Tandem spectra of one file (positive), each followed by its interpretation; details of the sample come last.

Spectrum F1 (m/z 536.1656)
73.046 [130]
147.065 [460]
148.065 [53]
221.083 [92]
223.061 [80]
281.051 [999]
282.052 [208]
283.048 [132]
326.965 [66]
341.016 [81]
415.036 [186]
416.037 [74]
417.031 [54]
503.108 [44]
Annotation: Reads as siloxane background ion. Estimated probability 0.95. It comes off at 1053 s.

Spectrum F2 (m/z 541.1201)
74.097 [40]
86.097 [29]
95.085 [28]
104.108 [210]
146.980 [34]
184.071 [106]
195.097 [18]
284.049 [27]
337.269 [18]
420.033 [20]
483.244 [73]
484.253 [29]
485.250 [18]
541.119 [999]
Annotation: Fragments with one fitting formula: 104.108 C5H14NO+, 95.085 C7H11+, 86.097 C5H12N+, 74.097 C4H12N+. Possible markers: 104.108 (choline). It comes off at 1053 s.

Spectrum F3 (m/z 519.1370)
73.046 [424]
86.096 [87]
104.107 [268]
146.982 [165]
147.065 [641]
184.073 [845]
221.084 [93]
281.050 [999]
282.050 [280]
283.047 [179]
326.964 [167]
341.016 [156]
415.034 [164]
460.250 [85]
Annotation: Fragments with one fitting formula: 104.107 C5H14NO+, 86.096 C5H12N+. Possible markers: 104.107 (choline). It comes off at 1054 s.

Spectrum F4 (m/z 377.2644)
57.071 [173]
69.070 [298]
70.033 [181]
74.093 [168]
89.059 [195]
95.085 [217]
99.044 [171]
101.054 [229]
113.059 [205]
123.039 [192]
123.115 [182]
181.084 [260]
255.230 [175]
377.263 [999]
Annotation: Fragments with one fitting formula: 95.085 C7H11+, 89.059 C4H9O2+, 69.070 C5H9+, 57.071 C4H9+. Possible markers: 89.059 (polyethylene glycol unit). It comes off at 1058 s.

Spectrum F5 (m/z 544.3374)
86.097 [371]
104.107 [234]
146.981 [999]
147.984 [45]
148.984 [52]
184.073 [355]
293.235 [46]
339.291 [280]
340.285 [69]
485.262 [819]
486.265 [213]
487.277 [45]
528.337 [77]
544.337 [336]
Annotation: Likely formula C26H52NO7P ([M+Na]+, ion C26H52NNaO7P+). Estimated probability 0.90. It comes off at 1061 s.
Annotated peaks: 86.097: C5H12N+; 104.107: C5H14NO+; 146.981: C2H5NaO4P+; 340.285: C20H38NO3+; 485.262: C23H43NaO7P+ loss of C3H9N; 487.277: C23H45NaO7P+ loss of C3H7N; 544.337: C26H52NNaO7P+ (precursor)

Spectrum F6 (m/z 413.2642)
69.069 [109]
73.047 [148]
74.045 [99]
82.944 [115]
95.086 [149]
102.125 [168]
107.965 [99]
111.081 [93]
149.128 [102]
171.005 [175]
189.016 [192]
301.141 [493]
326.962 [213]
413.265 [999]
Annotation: Best ion formula, uncertain: C24H38NaO4+. It comes off at 1062 s.

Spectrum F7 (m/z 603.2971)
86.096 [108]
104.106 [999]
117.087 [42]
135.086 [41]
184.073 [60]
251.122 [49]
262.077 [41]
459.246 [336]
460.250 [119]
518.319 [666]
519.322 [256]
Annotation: Fragments with one fitting formula: 104.106 C5H14NO+, 86.096 C5H12N+. Possible markers: 104.106 (choline). It comes off at 1062 s.

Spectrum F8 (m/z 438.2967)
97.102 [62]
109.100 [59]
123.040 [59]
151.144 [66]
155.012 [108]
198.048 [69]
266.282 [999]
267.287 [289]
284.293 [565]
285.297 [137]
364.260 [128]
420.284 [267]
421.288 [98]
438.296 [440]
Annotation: Tentatively the lipid LPE O-16:1 (C21H44NO6P, [M+H]+). Estimated probability 0.57. It comes off at 1065 s.
Annotated peaks: 97.102: C7H13+; 109.100: C8H13+; 266.282: C18H36N+; 284.293: C18H38NO+; 364.260: C18H39NO4P+ loss of C3H6O2; 420.284: C21H43NO5P+ loss of H2O; 438.296: C21H45NO6P+ (precursor)

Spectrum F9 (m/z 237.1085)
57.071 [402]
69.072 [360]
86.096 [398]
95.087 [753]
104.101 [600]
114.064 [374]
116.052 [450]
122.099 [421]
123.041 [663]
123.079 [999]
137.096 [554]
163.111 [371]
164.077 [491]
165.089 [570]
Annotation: Fragments with one fitting formula: 57.071 C4H9+. It comes off at 1066 s.

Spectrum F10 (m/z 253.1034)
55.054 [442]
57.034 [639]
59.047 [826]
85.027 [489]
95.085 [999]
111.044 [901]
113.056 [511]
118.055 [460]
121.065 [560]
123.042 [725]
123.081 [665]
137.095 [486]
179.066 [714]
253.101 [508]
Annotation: Fragments with one fitting formula: 123.081 C8H11O+, 57.034 C3H5O+, 55.054 C4H7+. It comes off at 1077 s.

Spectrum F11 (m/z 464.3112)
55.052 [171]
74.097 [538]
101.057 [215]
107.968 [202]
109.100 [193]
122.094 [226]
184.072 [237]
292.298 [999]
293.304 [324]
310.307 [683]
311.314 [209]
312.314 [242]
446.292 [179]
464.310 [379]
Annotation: Fragments with one fitting formula: 74.097 C4H12N+. It comes off at 1082 s.

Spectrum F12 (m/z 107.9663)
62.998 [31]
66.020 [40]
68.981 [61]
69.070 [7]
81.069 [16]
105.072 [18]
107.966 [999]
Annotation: Unknown. It comes off at 1083 s.

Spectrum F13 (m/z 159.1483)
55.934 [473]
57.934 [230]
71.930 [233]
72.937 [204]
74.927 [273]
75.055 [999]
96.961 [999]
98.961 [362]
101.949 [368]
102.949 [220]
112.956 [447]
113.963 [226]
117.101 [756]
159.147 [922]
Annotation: Mass differences fit C3H6 to 117.101. Fragments with one fitting formula: 117.101 C5H13N2O+, 75.055 C2H7N2O+. It comes off at 1089 s.

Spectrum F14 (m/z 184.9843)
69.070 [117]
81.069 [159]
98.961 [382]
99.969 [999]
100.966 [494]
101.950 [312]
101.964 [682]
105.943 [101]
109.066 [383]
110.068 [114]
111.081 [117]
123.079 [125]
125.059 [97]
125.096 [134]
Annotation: No confident match or formula. It comes off at 1099 s.

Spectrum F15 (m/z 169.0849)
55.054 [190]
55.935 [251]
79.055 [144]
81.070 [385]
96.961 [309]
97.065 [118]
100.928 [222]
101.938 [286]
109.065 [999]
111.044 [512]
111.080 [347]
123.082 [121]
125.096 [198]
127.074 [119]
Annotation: Likely formula C9H12O3 ([M+H]+, ion C9H13O3+). Estimated probability 0.75. It comes off at 1103 s.
Annotated peaks: 55.054: C4H7+; 79.055: C6H7+ loss of C3H6O3; 81.070: C6H9+ loss of C3H4O3; 97.065: C6H9O+ loss of C3H4O2; 109.065: C7H9O+ loss of C2H4O2; 111.044: C6H7O2+ loss of C3H6O; 111.080: C7H11O+ loss of C2H2O2; 125.096: C8H13O+ loss of CO2

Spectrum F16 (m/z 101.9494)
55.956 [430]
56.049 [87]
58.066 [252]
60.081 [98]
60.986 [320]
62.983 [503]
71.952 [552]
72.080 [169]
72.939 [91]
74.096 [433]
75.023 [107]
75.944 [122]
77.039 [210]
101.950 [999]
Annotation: Reads as inorganic or metal-containing ion. Estimated probability 0.80. It comes off at 1103 s.

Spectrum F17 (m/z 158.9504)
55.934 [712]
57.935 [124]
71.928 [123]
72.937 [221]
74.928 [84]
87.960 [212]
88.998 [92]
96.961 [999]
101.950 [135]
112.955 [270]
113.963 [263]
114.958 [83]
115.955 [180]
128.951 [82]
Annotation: Reads as inorganic or metal-containing ion. Estimated probability 0.80. It comes off at 1122 s.

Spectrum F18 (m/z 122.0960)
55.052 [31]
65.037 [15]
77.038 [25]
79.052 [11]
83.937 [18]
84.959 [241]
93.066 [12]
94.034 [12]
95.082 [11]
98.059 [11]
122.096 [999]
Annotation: Best ion formula, uncertain: C8H12N+. It comes off at 1128 s.

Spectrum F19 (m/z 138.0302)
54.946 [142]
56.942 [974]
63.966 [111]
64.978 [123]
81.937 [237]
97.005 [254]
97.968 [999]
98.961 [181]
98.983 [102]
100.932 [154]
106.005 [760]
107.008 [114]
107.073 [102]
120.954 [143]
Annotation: Reads as inorganic or metal-containing ion. Estimated probability 0.80. It comes off at 1138 s.

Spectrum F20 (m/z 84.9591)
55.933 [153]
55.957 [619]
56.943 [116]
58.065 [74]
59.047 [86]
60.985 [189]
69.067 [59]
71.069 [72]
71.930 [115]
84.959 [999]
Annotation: Reads as inorganic or metal-containing ion. Estimated probability 0.80. It comes off at 1146 s.

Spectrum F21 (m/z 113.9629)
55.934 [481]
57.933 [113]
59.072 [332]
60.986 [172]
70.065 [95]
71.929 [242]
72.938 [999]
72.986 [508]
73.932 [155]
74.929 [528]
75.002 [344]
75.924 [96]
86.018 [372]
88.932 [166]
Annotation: Reads as inorganic or metal-containing ion. Estimated probability 0.80. It comes off at 1148 s.

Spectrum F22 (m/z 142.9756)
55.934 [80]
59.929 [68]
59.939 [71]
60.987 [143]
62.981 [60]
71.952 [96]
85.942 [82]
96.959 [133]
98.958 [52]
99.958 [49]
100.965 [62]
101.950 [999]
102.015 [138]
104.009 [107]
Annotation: Reads as inorganic or metal-containing ion. Estimated probability 0.80. It comes off at 1153 s.

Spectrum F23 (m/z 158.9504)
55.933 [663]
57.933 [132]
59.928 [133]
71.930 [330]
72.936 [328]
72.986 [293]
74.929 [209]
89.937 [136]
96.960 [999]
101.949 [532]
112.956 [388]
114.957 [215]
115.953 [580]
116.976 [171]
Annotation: Reads as inorganic or metal-containing ion. Estimated probability 0.80. It comes off at 1154 s.

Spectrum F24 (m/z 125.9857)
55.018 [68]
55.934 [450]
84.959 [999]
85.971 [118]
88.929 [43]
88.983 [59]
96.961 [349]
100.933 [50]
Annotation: Reads as inorganic or metal-containing ion. Estimated probability 0.80. It comes off at 1169 s.

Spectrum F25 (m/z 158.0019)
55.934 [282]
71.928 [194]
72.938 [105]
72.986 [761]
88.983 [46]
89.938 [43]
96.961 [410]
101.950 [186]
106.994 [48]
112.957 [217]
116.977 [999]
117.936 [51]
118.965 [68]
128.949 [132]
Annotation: Reads as inorganic or metal-containing ion. Estimated probability 0.80. It comes off at 1178 s.

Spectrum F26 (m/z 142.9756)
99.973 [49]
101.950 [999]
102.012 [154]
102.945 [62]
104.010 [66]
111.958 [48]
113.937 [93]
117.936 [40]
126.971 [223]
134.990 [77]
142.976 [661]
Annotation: Reads as inorganic or metal-containing ion. Estimated probability 0.80. It comes off at 1185 s.

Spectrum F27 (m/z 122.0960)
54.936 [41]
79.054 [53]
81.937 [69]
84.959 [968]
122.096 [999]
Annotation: Best ion formula, uncertain: C8H12N+. It comes off at 1199 s.

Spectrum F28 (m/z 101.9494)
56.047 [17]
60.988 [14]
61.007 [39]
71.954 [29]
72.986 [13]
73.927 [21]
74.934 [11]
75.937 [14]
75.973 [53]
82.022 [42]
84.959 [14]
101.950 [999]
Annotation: Reads as inorganic or metal-containing ion. This scan alone may not settle the call. Estimated probability 0.74. It comes off at 1202 s.

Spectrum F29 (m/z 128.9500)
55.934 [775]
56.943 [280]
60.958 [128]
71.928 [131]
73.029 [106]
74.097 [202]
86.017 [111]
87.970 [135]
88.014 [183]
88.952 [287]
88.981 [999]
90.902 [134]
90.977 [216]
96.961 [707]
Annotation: Reads as inorganic or metal-containing ion. Estimated probability 0.80. It comes off at 1209 s.

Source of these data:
Species named by the depositors: Homo sapiens
MS platform: 6545 Q-TOF LC/MS
Dataset: Metabolomics Workbench ST001610 - GNPS Control (DMSO 0.1%; v/v) and 10 uM DRB18 treated A549 lung cancer cells in vitro for 48 hours
